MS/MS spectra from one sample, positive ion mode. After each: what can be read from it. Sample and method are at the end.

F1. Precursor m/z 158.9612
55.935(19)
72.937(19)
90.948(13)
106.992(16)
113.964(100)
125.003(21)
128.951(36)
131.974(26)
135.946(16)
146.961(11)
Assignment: Reads as inorganic or metal-containing ion. Estimated probability 0.80. Observed at 1.7 min.

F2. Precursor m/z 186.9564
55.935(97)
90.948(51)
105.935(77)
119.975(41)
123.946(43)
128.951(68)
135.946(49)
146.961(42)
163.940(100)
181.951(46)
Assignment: Reads as inorganic or metal-containing ion. Estimated probability 0.80. Observed at 1.7 min.

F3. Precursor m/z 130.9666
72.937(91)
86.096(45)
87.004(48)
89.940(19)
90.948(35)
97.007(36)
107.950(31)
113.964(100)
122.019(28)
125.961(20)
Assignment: Probably not a sample metabolite as such: iron adduct ion, FeC2H5NO2+. Estimated probability 0.97. Observed at 1.7 min.

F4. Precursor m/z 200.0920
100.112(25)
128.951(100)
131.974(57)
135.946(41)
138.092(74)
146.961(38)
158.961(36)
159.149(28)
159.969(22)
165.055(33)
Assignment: Best ion formula, uncertain: C9H14NO4+. This spectrum alone may not be enough to confirm it. Some main peaks are unassigned, so the spectrum may be mixed. Observed at 1.7 min.

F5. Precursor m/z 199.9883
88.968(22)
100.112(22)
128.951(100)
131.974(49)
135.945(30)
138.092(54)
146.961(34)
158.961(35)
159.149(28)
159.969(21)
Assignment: Reads as inorganic or metal-containing ion. Estimated probability 0.80. Observed at 1.7 min.

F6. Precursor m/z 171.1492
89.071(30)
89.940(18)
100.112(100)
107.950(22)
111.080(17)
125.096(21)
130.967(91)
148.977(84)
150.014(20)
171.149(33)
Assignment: Ion C9H19N2O+, likely [M+H]+ of C9H18N2O; structure open. Some main peaks are unassigned, so the spectrum may be mixed. Observed at 1.8 min.

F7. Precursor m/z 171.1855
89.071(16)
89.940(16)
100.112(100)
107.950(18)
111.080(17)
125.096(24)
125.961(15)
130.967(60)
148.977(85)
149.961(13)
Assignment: Ion C10H23N2+, likely [M+H]+ of C10H22N2; structure open. Some main peaks are unassigned, so the spectrum may be mixed. Observed at 1.8 min.

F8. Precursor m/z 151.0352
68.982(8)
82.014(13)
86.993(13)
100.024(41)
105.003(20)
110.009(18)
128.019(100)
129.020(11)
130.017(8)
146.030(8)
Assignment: Probably not a sample metabolite as such: magnesium adduct ion, MgC5H7N2O2+. Estimated probability 0.79. Observed at 1.8 min.

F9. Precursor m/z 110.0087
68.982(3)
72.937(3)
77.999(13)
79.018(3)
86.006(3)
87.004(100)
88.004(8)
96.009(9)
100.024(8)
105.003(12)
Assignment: Probably not a sample metabolite as such: magnesium adduct ion, MgC3H4NO2+. Estimated probability 0.94. Observed at 1.8 min.

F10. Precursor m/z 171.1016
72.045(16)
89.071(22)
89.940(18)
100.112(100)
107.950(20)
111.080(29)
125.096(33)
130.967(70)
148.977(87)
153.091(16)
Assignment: Ion C9H15O3+, likely [M+H]+ of C9H14O3; structure open. Some main peaks are unassigned, so the spectrum may be mixed. Observed at 1.8 min.

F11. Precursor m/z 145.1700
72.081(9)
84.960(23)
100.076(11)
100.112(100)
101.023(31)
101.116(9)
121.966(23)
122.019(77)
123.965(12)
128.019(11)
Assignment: Ion C8H21N2+, likely [M+H]+ of C8H20N2; structure open. Some main peaks are unassigned, so the spectrum may be mixed. Observed at 1.8 min.

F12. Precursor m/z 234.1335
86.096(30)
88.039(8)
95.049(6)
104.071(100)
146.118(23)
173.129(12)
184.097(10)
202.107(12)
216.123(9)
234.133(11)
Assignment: Tentatively Methyl pantothenate, COC(=O)CCNC(=O)C(O)C(C)(C)CO (C10H19NO5, [M+H]+). Class: Carboxylic acids and derivatives. Estimated probability 0.60. Observed at 1.8 min.
Assigned peaks: 234.133: precursor | 216.123: C10H18NO4+ (loss of H2O) | 202.107: C9H16NO4+ (loss of CH4O) | 184.097: C9H14NO3+ (loss of CH6O2) | 146.118: C7H16NO2+ (loss of C3H4O3) | 104.071: C4H10NO2+ (loss of C6H10O3) | 95.049: C6H7O+ (loss of C4H13NO4) | 88.039: C3H6NO2+ (loss of C7H14O3) | 86.096: C5H12N+ (loss of C5H8O5)
Candidates for C10H19NO5 [M+H]+, with the chance of each: 0.60 Methyl pantothenate, COC(=O)CCNC(=O)C(O)C(C)(C)CO | 0.40 something else

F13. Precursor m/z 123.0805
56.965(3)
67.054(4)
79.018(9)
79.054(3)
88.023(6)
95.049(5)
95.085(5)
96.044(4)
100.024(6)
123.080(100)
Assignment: Ion C8H11O+, likely [M+H]+ of C8H10O; structure open. Observed at 1.8 min.

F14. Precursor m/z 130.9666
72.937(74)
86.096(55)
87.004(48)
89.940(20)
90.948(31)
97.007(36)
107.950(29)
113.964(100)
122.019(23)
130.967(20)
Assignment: Probably not a sample metabolite as such: iron adduct ion, FeC2H5NO2+. Estimated probability 0.97. Observed at 1.9 min.

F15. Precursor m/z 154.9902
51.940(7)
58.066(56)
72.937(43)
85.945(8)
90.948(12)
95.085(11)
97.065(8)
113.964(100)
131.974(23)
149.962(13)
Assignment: Reads as inorganic or metal-containing ion. Estimated probability 0.80. Observed at 1.9 min.

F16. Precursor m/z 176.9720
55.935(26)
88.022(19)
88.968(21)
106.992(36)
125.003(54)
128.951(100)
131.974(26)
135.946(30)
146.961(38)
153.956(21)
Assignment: Reads as inorganic or metal-containing ion. Estimated probability 0.80. Observed at 1.9 min.

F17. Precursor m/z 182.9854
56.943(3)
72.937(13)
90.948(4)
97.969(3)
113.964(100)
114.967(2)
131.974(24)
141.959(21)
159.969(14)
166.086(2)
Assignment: Reads as inorganic or metal-containing ion. Estimated probability 0.80. Observed at 1.9 min.

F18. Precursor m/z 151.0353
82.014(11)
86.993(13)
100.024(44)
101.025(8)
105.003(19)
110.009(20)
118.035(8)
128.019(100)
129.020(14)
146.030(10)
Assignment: Probably not a sample metabolite as such: magnesium adduct ion, MgC5H7N2O2+. Estimated probability 0.79. Observed at 2.0 min.

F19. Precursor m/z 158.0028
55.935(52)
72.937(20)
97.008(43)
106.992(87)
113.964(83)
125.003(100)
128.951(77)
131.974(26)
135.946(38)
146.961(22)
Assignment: Probably not a sample metabolite as such: iron adduct ion, FeC5H10O2+. A better scan would help confirm this. Estimated probability 0.95. Observed at 2.0 min.

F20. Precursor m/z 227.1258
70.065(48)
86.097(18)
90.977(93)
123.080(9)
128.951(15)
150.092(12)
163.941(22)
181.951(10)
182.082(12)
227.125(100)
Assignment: Fragments with one fitting formula: 150.092 C9H12NO+, 86.097 C5H12N+, 70.065 C4H8N+. Often a marker: 86.097 (leucine or isoleucine immonium), 70.065 (proline immonium); isomers are possible. Observed at 2.0 min.

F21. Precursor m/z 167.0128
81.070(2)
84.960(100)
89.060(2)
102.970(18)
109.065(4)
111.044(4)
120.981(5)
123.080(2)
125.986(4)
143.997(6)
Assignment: Reads as inorganic or metal-containing ion. Estimated probability 0.80. Observed at 2.0 min.

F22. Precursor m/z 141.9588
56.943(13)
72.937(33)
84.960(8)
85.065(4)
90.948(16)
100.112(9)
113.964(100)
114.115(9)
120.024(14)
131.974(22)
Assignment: Reads as inorganic or metal-containing ion. Estimated probability 0.80. Observed at 2.1 min.

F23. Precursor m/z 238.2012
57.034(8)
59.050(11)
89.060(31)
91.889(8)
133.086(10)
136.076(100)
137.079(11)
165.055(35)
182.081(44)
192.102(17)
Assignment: Best ion formula, uncertain: C11H28NO4+. This spectrum alone may not be enough to confirm it. Some main peaks are unassigned, so the spectrum may be mixed. Observed at 2.1 min.

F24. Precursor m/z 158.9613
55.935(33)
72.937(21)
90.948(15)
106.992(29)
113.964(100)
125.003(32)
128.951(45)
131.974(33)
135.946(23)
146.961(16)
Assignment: Reads as inorganic or metal-containing ion. Estimated probability 0.80. Observed at 2.1 min.

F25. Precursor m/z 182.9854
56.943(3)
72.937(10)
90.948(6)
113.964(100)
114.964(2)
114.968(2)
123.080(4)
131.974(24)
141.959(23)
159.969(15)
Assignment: Reads as inorganic or metal-containing ion. Estimated probability 0.80. Observed at 2.1 min.

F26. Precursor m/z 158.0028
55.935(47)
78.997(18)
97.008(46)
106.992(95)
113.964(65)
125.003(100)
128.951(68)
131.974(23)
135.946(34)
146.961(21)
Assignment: Probably not a sample metabolite as such: iron adduct ion, FeC5H10O2+. A better scan would help confirm this. Estimated probability 0.95. Observed at 2.2 min.

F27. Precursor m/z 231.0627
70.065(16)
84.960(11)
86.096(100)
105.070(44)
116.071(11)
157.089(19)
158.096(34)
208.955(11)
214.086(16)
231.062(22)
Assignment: Fragments with one fitting formula: 116.071 C5H10NO2+, 105.070 C8H9+, 86.096 C5H12N+, 70.065 C4H8N+. Often a marker: 86.096 (leucine or isoleucine immonium), 70.065 (proline immonium); isomers are possible. Observed at 2.2 min.

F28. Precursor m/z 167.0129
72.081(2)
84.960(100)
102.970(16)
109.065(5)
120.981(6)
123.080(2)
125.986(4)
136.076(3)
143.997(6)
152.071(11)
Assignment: Reads as inorganic or metal-containing ion. Estimated probability 0.80. Observed at 2.3 min.

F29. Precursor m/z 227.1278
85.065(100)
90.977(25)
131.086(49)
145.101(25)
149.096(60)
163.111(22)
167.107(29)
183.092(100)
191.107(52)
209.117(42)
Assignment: Composition C12H19O4+; not identified further. Estimated probability 1.00. Observed at 2.3 min.
Assigned peaks: 209.117: C12H17O3+ (loss of H2O) | 191.107: C12H15O2+ (loss of 2 H2O) | 167.107: C10H15O2+ (loss of C2H4O2) | 163.111: C11H15O+ (loss of CH2O2 + H2O) | 149.096: C10H13O+ (loss of C2H6O3) | 145.101: C11H13+ (loss of CH6O4) | 131.086: C10H11+ (loss of C2H8O4) | 85.065: C5H9O+ (loss of C7H10O3)

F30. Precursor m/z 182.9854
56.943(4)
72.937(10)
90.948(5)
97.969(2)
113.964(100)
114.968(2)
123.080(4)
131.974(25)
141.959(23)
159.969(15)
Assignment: Reads as inorganic or metal-containing ion. Estimated probability 0.80. Observed at 2.3 min.

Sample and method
Sample origin: Homo sapiens
Mass spectrometer: Q Exactive
Clinical group: schizophrenia
Method: positive mode, Q Exactive
Material: stool
Study: Schizophrenia and aging study
